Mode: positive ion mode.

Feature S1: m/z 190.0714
> 50 %: 130.0504 [C5H8NO3+ (*CC(NC(C)=O)C(=O)O)] | 15–50 %: 84.0446 [C4H6NO+ (C3H6O4 lost)],84.0810 [C5H10N+ (C2H2O5 lost)],86.0966,128.9511,146.9616,148.0608 [C5H10NO4+ (C2H2O lost)],154.0502 [C7H8NO3+ (2 H2O lost)],172.0608 [C7H10NO4+ (H2O lost)] | 4–15 %: 55.0185 [C3H3O+ (C4H9NO4 lost)],57.0341 [C3H5O+ (C4H7NO4 lost)],60.0813 [C3H10N+ (C4H2O5 lost)],72.0813 [C4H10N+ (C3H2O5 lost)],85.0649 [C5H9O+ (C2H3NO4 lost)],86.0603 [C4H8NO+ (C3H4O4 lost)],88.0396 [C3H6NO2+ (C4H6O3 lost)],101.0235 [C4H5O3+ (C3H7NO2 lost)],102.0552 [C4H8NO2+ (C3H4O3 lost)],102.0916 [C5H12NO+ (C2O4 lost)],105.9353,118.0868 [C5H12NO2+ (C2O3 lost)],119.0496,123.9461,126.0555 [C6H8NO2+ (CH2O2 + H2O lost)],128.0712 [C6H10NO2+ (CH2O3 lost)],130.0870,131.0536,134.0451 [C4H8NO4+ (C3H4O lost)],144.1024,144.1391,149.9617,154.1231,171.1497,172.0975,172.9564,186.9686
Result: [M+H]+ of C7H11NO5, probably N-acetyl-dl-glutamic acid, CC(=O)NC(CCC(=O)O)C(=O)O. Likely class: Carboxylic acids and derivatives. Eluted at 21 s.
Structure candidates for C7H11NO5 [M+H]+, most likely first: 0.80 N-acetyl-dl-glutamic acid, CC(=O)NC(CCC(=O)O)C(=O)O; 0.20 other

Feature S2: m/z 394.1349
> 50 %: 151.0393 [C8H7O3+],179.0342 [C9H7O4+] | 15–50 %: 134.0605 [C8H8NO+],150.0550 [C8H8NO2+],178.0502 [C9H8NO3+],196.0613 [C9H10NO4+ (C6H14O7 lost)],238.0720,358.1141 [C15H20NO9+ (2 H2O lost)],376.1239 [C15H22NO10+ (H2O lost)] | 4–15 %: 60.0449 [C2H6NO+],85.0286 [C4H5O2+],106.0656 [C7H8N+],109.0287 [C6H5O2+],122.0607 [C7H8NO+],136.0397 [C7H6NO2+],140.0712 [C7H10NO2+],143.8168,146.0453 [C5H8NO4+],149.0238 [C8H5O3+],152.0429,160.0397 [C9H6NO2+],161.0237 [C9H5O3+],168.0662 [C8H10NO3+],180.0377,182.0460 [C8H8NO4+],192.0665 [C10H10NO3+],197.0452 [C9H9O5+ (C6H15NO6 lost)],220.0612,256.0823 [C11H14NO6+ (C4H10O5 lost)],257.2109,274.0930 [C11H16NO7+ (C4H8O4 lost)],298.0928 [C13H16NO7+ (C2H8O4 lost)],316.1039 [C13H18NO8+ (C2H6O3 lost)],334.1147 [C13H20NO9+ (C2H4O2 lost)]
Result: [M+H]+ of C15H23NO11; a weak lead is CC(=O)NC1C(O)CC(O)(C(=O)O)OC1C(OC(C)=O)C(O)COC(C)=O or something close to it. Eluted at 24 s.
Structure candidates for C15H23NO11 [M+H]+, most likely first: 0.37 CC(=O)NC1C(O)CC(O)(C(=O)O)OC1C(OC(C)=O)C(O)COC(C)=O; 0.14 CC(=O)NC1C(O)CC(O)(C(=O)O)OC1C(O)C(COC(C)=O)OC(C)=O; 0.06 CC(=O)NC(C(O)CC(=O)C(=O)O)C(O)C(OC(C)=O)C(O)COC(C)=O; 0.04 CC(=O)NC(C(O)CC(=O)C(=O)O)C(O)C(O)C(COC(C)=O)OC(C)=O; 0.39 other

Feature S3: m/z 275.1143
> 50 %: 122.0715 [C6H8N3+ (C7H7NO3 lost)],257.1035 [C13H13N4O2+ (H2O lost)],275.1143 [C13H15N4O3+ precursor] | 15–50 %: 81.0449 [C4H5N2+ (C9H10N2O3 lost)],123.0794 [C6H9N3+•] | 4–15 %: 91.8893,136.0398 [C7H6NO2+ (C6H9N3O lost)],140.0821 [C6H10N3O+ (C7H5NO2 lost)],164.9302,197.8913,237.9225,253.8808,258.1068 | ≤ 4 %: 108.1015,114.8932,152.0694,192.1449,204.9586,209.1777
Result: Likely formula C13H14N4O3 ([M+H]+, ion C13H15N4O3+). Likely class: Benzene and substituted derivatives. Eluted at 39 s.
Structure candidates for C13H14N4O3 [M+H]+, most likely first: 0.10 Cc1ncc(CNc2cc(C(=O)O)ccc2O)c(N)n1 (in silico); 0.90 other

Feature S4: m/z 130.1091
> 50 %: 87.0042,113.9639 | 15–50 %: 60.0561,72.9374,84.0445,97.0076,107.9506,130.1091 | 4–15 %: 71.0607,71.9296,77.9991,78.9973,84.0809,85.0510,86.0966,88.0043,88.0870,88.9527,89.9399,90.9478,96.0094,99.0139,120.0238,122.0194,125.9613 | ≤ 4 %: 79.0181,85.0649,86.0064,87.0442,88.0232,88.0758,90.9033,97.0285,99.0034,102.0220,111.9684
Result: Likely formula C4H11N5 ([M+H]+, ion C4H12N5+). Some main peaks are unassigned, so the spectrum may be mixed. Eluted at 61 s.

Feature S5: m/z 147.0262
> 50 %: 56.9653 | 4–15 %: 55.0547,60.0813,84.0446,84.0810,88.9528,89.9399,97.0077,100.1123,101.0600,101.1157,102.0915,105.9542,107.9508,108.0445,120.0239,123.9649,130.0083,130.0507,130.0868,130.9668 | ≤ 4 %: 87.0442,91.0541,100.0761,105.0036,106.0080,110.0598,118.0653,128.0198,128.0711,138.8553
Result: No confident formula. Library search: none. Eluted at 118 s.

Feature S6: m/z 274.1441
> 50 %: 202.0868 [C12H12NO2+ (C4H8O lost)],274.1439 [C16H20NO3+ precursor] | 15–50 %: 256.1335 [C16H18NO2+ (H2O lost)] | 4–15 %: 79.9234,91.8890,133.0530,134.9200,155.1085,172.0763 [C11H10NO+ (C5H10O2 lost)],203.0908,224.1084 [C15H14NO+ (CH6O2 lost)],262.3131 | ≤ 4 %: 62.0269
Result: Likely formula C16H19NO3 ([M+H]+, ion C16H20NO3+). Likely class: Quinolines and derivatives. Eluted at 143 s.
Structure candidates, most likely first: 0.08 Edulinine, COc1c(CC(O)C(C)(C)O)c(=O)n(C)c2ccccc12 as [M+H-H2O]+; 0.07 Orijanone, COc1c(CC(=O)C(C)C)c(=O)n(C)c2ccccc12 as [M+H]+; 0.04 COc1c2c(nc3c(C)cccc13)OC(C(C)(C)O)C2 as [M+H]+ (in silico); 0.04 COc1c(CC2OC2(C)C)c(=O)n(C)c2ccccc12 as [M+H]+; 0.77 other

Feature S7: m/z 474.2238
> 50 %: 317.1135 [C16H17N2O5+ (C8H15NO2 lost)] | 15–50 %: 181.0240 [C7H5N2O4+],299.1028 [C16H15N2O4+ (C8H17NO3 lost)],318.1173 | 4–15 %: 57.0417,131.0453 [C4H7N2O3+],172.9767,296.0792,360.8553,370.3087,404.1164 | ≤ 4 %: 62.8975,77.0307
Result: Tentative composition C24H32N3O7+. Eluted at 176 s.

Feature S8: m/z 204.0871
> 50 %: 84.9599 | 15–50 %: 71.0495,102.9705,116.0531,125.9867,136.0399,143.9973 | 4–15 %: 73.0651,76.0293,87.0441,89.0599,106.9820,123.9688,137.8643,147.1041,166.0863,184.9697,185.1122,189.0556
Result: Fragments with one fitting formula: 89.0599 C4H9O2+, 87.0441 C4H7O2+, 73.0651 C4H9O+, 71.0495 C4H7O+. No confident formula. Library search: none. Eluted at 177 s.

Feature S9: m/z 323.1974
> 50 %: 108.0809 [C7H10N+],168.1022 [C9H14NO2+ (C8H13NO2 lost)],180.1024 [C10H14NO2+ (C7H13NO2 lost)] | 15–50 %: 166.0866 [C9H12NO2+ (C8H15NO2 lost)] | 4–15 %: 61.0266,91.8893,122.0799,124.0760 [C7H10NO+ (C10H17NO3 lost)],138.0918 [C8H12NO+ (C9H15NO3 lost)],169.1055,181.1055,287.2012,305.1859 [C17H25N2O3+ (H2O lost)],306.1891 | ≤ 4 %: 50.9524
Result: Tentative composition C17H27N2O4+. Eluted at 185 s.

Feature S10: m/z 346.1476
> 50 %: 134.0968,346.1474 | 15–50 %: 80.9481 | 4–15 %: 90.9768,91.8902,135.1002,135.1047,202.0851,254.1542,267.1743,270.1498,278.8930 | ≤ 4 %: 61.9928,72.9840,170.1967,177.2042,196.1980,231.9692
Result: Fragments with one fitting formula: 134.0968 C9H12N+. Formula candidates: C19H24NO3S+ (score 0.40, explains 41%). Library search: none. Eluted at 197 s.

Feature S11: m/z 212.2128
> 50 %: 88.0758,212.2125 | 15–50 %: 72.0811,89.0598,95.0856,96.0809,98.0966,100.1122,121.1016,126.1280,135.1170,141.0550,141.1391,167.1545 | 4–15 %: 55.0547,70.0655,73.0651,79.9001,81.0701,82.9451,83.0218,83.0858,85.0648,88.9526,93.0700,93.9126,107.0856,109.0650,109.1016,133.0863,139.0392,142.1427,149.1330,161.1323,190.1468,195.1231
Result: Tentative composition C12H26N3+. This ion alone may not settle the call. Eluted at 274 s.

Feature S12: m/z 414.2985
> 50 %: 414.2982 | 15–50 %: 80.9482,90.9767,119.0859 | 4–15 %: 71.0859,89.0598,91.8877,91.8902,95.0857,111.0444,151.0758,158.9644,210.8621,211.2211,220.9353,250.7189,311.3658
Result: Fragments with one fitting formula: 151.0758 C9H11O2+, 119.0859 C9H11+, 111.0444 C6H7O2+, 95.0857 C7H11+, 89.0598 C4H9O2+, 71.0859 C5H11+. No confident formula. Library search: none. Eluted at 348 s.

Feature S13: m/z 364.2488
> 50 %: 136.0398 [C7H6NO2+],364.2487 [C21H34NO4+ precursor] | 15–50 %: 90.9767,346.2373 [C21H32NO3+ (H2O lost)] | 4–15 %: 57.0704 [C4H9+],69.0703 [C5H9+],80.9481,85.1012 [C6H13+],95.0856 [C7H11+],109.1014 [C8H13+],110.0602 [C6H8NO+],137.0432,154.0502 [C7H8NO3+],158.9643,184.8893,347.2426 | ≤ 4 %: 71.0858 [C5H11+],90.1174,91.8902,97.1014 [C7H13+],108.0447 [C6H6NO+],143.1755,153.0417,159.9682,250.8599,258.0455,279.8036,298.2872,316.0918
Result: [M+H]+ of C21H33NO4; a weak lead is 2-hydroxy-5-(tetradecanoylamino)benzoic acid, CCCCCCCCCCCCCC(=O)Nc1ccc(O)c(C(=O)O)c1 or something close to it. Likely class: Benzene and substituted derivatives. Eluted at 381 s.
Structure candidates for C21H33NO4 [M+H]+, most likely first: 0.63 2-hydroxy-5-(tetradecanoylamino)benzoic acid, CCCCCCCCCCCCCC(=O)Nc1ccc(O)c(C(=O)O)c1; 0.37 other

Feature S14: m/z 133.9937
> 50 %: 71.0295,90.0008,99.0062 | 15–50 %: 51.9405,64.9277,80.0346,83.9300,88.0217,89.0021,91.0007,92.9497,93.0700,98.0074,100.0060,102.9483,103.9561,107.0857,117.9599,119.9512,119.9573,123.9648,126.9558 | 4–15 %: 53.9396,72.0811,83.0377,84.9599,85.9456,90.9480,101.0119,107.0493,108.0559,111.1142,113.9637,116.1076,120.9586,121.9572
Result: Mass differences fit H2S to 100.0060. No confident formula. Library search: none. Eluted at 508 s.

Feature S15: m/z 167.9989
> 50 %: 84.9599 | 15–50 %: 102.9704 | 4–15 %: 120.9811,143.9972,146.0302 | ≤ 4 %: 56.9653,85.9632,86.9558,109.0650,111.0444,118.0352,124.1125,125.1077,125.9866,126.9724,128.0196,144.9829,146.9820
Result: Reads as inorganic or metal-containing ion. Eluted at 511 s.

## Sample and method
Source: Homo sapiens
Acquired on: Q Exactive
Preparation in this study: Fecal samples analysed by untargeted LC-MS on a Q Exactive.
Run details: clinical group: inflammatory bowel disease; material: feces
Title: IBD Stool Samples Metabolomics
Keywords: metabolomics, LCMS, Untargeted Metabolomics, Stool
